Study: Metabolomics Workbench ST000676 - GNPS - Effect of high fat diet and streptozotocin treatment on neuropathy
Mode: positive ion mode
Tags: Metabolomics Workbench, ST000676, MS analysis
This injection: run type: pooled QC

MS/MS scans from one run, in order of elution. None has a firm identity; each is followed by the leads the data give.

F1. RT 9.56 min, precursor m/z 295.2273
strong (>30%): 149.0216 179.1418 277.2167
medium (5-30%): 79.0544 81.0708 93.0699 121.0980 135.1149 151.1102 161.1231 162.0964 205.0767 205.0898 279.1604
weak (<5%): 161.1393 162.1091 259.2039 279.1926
Precursor loses H2O to 277.2167. Fragments with one fitting formula: 93.0699 C7H9+, 79.0544 C6H7+.

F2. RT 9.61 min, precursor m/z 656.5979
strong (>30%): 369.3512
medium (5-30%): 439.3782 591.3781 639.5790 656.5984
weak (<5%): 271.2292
Ion C43H78NO3+, likely [M+NH4]+ of C43H74O3; structure open. Likely class: Steroids and steroid derivatives.
Assigned peaks: 369.3512 C27H45+; 656.5984 C43H78NO3+ (precursor)

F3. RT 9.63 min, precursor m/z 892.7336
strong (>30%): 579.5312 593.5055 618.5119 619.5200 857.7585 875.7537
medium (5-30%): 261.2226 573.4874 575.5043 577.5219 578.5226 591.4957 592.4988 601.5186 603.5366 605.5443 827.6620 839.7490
Tentative composition C57H96NO6+. What was isolated is the M+2 isotope of that ion.

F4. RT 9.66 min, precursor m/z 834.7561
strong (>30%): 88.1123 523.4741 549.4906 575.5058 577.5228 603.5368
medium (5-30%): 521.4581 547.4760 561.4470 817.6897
The ion is C52H100NO6+. A better scan would help confirm this.

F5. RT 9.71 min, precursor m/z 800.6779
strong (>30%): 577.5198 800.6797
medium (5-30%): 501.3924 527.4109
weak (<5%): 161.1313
Tentative composition C50H90NO6+.
Assigned peaks: 161.1313 C12H17+; 501.3924 C32H53O4+; 527.4109 C34H55O4+; 577.5198 C37H69O4+; 800.6797 C50H90NO6+ (precursor)

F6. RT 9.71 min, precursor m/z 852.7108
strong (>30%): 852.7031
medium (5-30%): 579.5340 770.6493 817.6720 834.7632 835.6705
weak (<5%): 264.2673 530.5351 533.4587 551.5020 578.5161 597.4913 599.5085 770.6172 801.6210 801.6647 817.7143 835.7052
Tentative composition C54H94NO6+.

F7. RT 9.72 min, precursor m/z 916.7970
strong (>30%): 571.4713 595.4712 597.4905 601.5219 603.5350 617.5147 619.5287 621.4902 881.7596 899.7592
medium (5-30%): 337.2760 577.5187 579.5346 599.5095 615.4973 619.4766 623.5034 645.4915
The ion is C57H106NO7+.

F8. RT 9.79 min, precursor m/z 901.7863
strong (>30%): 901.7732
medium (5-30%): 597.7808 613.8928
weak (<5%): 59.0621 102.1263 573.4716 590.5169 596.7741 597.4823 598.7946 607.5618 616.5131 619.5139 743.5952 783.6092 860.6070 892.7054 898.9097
Tentative composition C57H105O7+. This ion alone may not settle the call.

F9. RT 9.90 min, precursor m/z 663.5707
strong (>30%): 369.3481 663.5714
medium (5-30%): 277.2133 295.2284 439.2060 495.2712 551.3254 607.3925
The ion is C45H75O3+. A better scan would help confirm this.

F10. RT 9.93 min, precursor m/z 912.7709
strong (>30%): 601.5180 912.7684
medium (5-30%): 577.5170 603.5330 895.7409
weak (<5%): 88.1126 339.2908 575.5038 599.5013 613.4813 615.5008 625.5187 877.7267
Tentative composition C57H102NO7+.
Assigned peaks: 575.5038 C37H67O4+; 577.5170 C37H69O4+; 599.5013 C39H67O4+; 601.5180 C39H69O4+; 603.5330 C39H71O4+; 613.4813 C39H65O5+; 615.5008 C39H67O5+; 625.5187 C41H69O4+; 877.7267 C57H97O6+ loss of H2O + NH3; 895.7409 C57H99O7+ loss of NH3; 912.7684 C57H102NO7+ (precursor)

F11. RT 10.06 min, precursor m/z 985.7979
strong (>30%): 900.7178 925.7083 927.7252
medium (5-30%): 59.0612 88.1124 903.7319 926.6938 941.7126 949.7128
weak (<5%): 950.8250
Tentative composition C63H105N2O6+. This ion alone may not settle the call.
Assigned peaks: 59.0612 C2H7N2+; 88.1124 C5H14N+; 903.7319 C61H95N2O3+ loss of C2H10O3; 927.7252 C60H97NO6+•

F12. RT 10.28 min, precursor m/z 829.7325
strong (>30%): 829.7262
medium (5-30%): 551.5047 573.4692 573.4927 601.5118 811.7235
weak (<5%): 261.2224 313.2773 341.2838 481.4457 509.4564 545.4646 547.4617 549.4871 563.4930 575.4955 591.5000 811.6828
The ion is C53H97O6+. A better scan would help confirm this.

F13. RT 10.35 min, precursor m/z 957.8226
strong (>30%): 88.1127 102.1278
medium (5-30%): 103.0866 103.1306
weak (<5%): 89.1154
Fragments with one fitting formula: 103.0866 C4H11N2O+, 102.1278 C6H16N+, 88.1127 C5H14N+.

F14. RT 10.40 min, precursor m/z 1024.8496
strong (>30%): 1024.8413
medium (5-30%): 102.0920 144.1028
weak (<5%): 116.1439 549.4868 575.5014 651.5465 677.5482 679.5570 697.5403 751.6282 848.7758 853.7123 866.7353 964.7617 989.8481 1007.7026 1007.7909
Fragments with one fitting formula: 116.1439 C7H18N+, 102.0920 C5H12NO+.

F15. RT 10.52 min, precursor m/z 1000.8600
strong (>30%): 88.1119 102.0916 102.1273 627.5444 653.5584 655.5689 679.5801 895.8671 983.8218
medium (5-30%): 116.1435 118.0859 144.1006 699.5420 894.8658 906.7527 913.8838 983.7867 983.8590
Fragments with one fitting formula: 118.0859 C5H12NO2+, 116.1435 C7H18N+, 102.1273 C6H16N+, 102.0916 C5H12NO+, 88.1119 C5H14N+.
